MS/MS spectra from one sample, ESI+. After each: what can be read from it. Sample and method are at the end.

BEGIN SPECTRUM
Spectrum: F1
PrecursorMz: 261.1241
229.098/100 C13H13N2O2+ (CH4O lost);
180.121/27;
201.103/16;
261.125/14 C14H17N2O3+ precursor;
151.098/13 C9H13NO+•;
169.066/10;
185.052/10;
194.063/9;
203.143/8;
185.085/7;
87.044/7 C4H7O2+ (C10H10N2O lost);
112.061/5;
123.028/5
END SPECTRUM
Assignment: Tentative composition C14H17N2O3+.

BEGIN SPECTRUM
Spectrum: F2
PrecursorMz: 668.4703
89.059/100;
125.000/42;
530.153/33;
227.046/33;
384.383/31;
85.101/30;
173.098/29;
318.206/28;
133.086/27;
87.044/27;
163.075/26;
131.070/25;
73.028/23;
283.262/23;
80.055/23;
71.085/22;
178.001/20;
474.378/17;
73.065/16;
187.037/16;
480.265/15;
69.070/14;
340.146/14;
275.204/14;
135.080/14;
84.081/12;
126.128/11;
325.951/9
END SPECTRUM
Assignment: Small ions: 135.080 C9H11O+, 133.086 C6H13O3+, 131.070 C6H11O3+, 126.128 C8H16N+, 89.059 C4H9O2+, 87.044 C4H7O2+, 85.101 C6H13+, 84.081 C5H10N+, 73.065 C4H9O+, 73.028 C3H5O2+, 71.085 C5H11+, 69.070 C5H9+.

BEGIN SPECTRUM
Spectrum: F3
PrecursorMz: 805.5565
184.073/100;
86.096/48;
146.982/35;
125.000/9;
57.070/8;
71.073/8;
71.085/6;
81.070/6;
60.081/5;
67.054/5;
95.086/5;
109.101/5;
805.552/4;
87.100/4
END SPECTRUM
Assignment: Small ions: 86.096 C5H12N+, 81.070 C6H9+, 71.085 C5H11+, 60.081 C3H10N+, 57.070 C4H9+.

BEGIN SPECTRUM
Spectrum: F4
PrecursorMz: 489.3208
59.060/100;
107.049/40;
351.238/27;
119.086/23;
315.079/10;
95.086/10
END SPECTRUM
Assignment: Small ions: 119.086 C9H11+, 95.086 C7H11+, 59.060 C2H7N2+.

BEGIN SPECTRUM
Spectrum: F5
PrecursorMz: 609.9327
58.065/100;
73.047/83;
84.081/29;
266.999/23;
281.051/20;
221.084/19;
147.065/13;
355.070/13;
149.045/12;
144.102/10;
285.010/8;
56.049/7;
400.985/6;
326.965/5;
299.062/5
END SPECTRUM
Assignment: Small ions: 147.065 C6H11O4+, 144.102 C7H14NO2+, 84.081 C5H10N+, 58.065 C3H8N+, 56.049 C3H6N+.

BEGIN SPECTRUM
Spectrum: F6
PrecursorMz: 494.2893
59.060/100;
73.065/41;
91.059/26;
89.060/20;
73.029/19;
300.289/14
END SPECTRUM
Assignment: Small ions: 89.060 C4H9O2+, 73.065 C4H9O+, 73.029 C3H5O2+, 59.060 C2H7N2+.

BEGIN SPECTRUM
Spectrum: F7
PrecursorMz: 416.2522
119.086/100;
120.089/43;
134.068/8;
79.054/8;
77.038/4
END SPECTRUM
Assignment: Small ions: 119.086 C9H11+, 79.054 C6H7+. Candidate ion formulas, none certain: C21H35N3NaO4+ (score 0.11, explains 100%).

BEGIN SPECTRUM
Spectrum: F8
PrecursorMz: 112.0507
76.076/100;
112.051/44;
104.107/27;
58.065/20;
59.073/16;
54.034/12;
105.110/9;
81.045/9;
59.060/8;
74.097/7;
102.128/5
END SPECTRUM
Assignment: Small ions: 81.045 C4H5N2+, 76.076 C3H10NO+, 54.034 C3H4N+.

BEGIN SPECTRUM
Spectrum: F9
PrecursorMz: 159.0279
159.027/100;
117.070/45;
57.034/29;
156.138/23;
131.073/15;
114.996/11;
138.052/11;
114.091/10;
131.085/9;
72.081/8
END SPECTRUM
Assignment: Small ions: 57.034 C3H5O+.

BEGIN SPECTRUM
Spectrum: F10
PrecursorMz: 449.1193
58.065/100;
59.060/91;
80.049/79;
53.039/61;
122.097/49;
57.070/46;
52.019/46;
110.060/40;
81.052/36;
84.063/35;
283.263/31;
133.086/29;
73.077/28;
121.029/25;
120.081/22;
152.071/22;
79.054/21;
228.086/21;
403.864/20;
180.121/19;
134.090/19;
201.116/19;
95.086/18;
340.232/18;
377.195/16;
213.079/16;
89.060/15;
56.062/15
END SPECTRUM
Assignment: Small ions: 133.086 C6H13O3+, 122.097 C8H12N+, 120.081 C8H10N+, 110.060 C6H8NO+, 95.086 C7H11+, 89.060 C4H9O2+, 80.049 C5H6N+, 79.054 C6H7+, 73.077 C3H9N2+, 59.060 C2H7N2+, 58.065 C3H8N+, 57.070 C4H9+, 53.039 C4H5+, 52.019 C3H2N+. Candidate ion formulas, none certain: C21H17N6O6+ (score 0.18, explains 79%).

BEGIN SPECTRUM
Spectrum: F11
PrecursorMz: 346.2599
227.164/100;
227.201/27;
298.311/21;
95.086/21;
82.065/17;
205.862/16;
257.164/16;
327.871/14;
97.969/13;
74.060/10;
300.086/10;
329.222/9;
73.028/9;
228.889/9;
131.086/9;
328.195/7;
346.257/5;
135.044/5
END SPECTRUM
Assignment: Small ions: 131.086 C10H11+, 95.086 C7H11+, 82.065 C5H8N+, 74.060 C3H8NO+, 73.028 C3H5O2+. Candidate ion formulas, none certain: C18H36NO5+ (score 0.47, explains 53%).

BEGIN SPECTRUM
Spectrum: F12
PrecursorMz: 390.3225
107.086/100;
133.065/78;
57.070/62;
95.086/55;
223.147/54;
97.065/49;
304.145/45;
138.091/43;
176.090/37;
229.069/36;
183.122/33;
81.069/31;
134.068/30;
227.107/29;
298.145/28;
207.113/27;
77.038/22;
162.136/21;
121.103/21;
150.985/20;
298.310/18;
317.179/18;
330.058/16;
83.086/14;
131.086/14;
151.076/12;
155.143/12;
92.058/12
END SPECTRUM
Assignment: Small ions: 155.143 C10H19O+, 151.076 C9H11O2+, 107.086 C8H11+, 97.065 C6H9O+, 95.086 C7H11+, 83.086 C6H11+, 81.069 C6H9+, 77.038 C6H5+, 57.070 C4H9+. Candidate ion formulas, none certain: C21H44NO5+ (score 0.40, explains 46%).

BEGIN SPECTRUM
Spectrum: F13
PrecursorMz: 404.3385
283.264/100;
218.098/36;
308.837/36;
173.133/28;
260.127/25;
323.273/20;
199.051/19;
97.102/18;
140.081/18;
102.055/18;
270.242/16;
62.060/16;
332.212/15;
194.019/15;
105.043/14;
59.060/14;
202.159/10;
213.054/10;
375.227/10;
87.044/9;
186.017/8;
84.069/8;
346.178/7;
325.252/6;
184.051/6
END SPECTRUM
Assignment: Small ions: 173.133 C13H17+, 102.055 C4H8NO2+, 87.044 C4H7O2+, 62.060 C2H8NO+, 59.060 C2H7N2+.

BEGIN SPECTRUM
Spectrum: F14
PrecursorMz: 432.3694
311.296/100 C20H39O2+ (C4H11NO3 lost);
119.086/98 C9H11+;
313.302/86;
100.112/42 C6H14N+;
96.089/39;
415.259/32;
166.976/30;
114.092/27 C6H12NO+;
111.080/22 C7H11O+
END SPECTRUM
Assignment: Tentative composition C24H50NO5+.

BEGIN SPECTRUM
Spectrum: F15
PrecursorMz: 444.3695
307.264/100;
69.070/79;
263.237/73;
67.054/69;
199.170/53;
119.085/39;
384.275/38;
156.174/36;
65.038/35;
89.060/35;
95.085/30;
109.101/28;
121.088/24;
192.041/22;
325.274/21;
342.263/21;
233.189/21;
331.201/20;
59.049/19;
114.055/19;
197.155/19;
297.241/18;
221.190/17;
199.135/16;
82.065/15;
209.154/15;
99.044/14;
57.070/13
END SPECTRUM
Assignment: Candidate ion formulas, none certain: C25H50NO5+ (score 0.69, explains 76%). Under C25H50NO5+: assigned ions: 342.263 C19H36NO4+, 325.274 C20H37O3+, 297.241 C18H33O3+, 233.189 C16H25O+, 221.190 C15H25O+, 209.154 C13H21O2+, 199.170 C12H23O2+, 156.174 C10H22N+, 119.085 C9H11+, 109.101 C8H13+, 99.044 C5H7O2+, 95.085 C7H11+, 69.070 C5H9+, 67.054 C5H7+, 65.038 C5H5+, 59.049 C3H7O+, 57.070 C4H9+.

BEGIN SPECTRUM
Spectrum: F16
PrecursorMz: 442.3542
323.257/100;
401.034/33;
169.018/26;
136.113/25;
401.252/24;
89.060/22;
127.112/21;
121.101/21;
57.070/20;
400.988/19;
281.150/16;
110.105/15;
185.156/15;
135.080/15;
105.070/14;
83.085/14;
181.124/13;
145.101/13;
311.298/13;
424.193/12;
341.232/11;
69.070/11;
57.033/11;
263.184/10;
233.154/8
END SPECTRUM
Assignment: Small ions: 145.101 C11H13+, 136.113 C9H14N+, 135.080 C9H11O+, 121.101 C9H13+, 105.070 C8H9+, 89.060 C4H9O2+, 83.085 C6H11+, 69.070 C5H9+, 57.070 C4H9+, 57.033 C3H5O+.

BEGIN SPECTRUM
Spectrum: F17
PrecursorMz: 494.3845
58.065/100 C3H8N+;
59.073/13;
118.086/12 C5H12NO2+;
112.896/9
END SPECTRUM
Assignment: Tentative composition C29H52NO5+.

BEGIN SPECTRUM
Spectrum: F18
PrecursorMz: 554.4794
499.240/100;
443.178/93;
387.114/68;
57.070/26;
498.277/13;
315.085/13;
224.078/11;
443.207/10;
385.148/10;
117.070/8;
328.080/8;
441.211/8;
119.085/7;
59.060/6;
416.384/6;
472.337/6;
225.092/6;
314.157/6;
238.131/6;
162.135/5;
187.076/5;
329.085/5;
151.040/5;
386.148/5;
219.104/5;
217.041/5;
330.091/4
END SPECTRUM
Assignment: Small ions: 119.085 C9H11+, 117.070 C9H9+, 59.060 C2H7N2+, 57.070 C4H9+.

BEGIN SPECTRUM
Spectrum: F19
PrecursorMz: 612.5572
283.263/100 C18H35O2+;
255.232/43 C16H31O2+;
73.047/35;
311.294/25 C20H39O2+;
59.060/22;
89.060/20;
267.000/12;
57.070/11 C4H9+;
227.165/10 C13H23O3+;
227.200/9 C14H27O2+;
149.063/8;
255.197/8;
221.084/8;
223.084/7;
147.066/7 C6H11O4+;
81.070/7 C6H9+;
402.981/7;
346.973/6;
268.996/6;
260.139/6;
112.047/6;
474.350/6;
205.122/6 C13H17O2+;
380.166/6;
83.049/6 C5H7O+;
120.053/5;
83.085/5 C6H11+;
231.138/5 C15H19O2+
END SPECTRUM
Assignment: C37H74NO5+; most likely C37H70O5 as [M+NH4]+. No structure assigned.
